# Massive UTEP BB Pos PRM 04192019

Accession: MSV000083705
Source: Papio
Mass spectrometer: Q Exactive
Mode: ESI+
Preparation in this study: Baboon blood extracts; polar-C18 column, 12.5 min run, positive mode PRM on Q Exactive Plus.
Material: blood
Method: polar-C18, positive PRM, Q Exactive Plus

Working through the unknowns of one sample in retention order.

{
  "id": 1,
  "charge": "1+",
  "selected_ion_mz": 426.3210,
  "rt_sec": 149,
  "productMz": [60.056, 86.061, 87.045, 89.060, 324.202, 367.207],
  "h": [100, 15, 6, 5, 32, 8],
  "label": ["", "", "C4H7O2+", "", "", ""]
}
Tentatively cholic acid, CC(CCC(=O)O)C1CCC2C3C(O)CC4CC(O)CCC4(C)C3CC(O)C12C (C24H40O5, [M+NH4]+). This scan alone may not settle the call. Confidence 0.61.
Structure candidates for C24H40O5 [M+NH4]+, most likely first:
- cholic acid, CC(CCC(=O)O)C1CCC2C3C(O)CC4CC(O)CCC4(C)C3CC(O)C12C 61%
- none of these 39%

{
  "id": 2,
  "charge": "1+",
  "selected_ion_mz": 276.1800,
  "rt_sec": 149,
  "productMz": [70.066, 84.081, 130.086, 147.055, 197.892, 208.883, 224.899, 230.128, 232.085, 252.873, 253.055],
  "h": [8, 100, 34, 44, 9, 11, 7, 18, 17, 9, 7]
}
Reads as inorganic or metal-containing ion. This scan alone may not settle the call. Confidence 0.78.

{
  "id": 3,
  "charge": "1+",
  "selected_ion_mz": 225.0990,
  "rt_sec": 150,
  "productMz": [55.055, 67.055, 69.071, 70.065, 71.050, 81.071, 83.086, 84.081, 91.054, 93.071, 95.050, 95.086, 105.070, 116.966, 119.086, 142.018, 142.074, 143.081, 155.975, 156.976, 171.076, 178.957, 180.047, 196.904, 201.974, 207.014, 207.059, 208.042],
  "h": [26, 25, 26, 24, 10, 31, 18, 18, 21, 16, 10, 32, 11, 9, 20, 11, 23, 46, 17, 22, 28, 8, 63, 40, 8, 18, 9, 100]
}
Mass differences fit C2H8NO4P to 84.081. Low-mass fragments fit 119.086 C9H11+, 105.070 C8H9+, 95.086 C7H11+, 93.071 C7H9+, 91.054 C7H7+, 84.081 C5H10N+, 83.086 C6H11+, 81.071 C6H9+, 70.065 C4H8N+, 69.071 C5H9+, 67.055 C5H7+, 55.055 C4H7+. Often a marker: 91.054 (benzyl or tropylium), 84.081 (lysine or pipecolate immonium), 70.065 (proline immonium); isomers are possible.
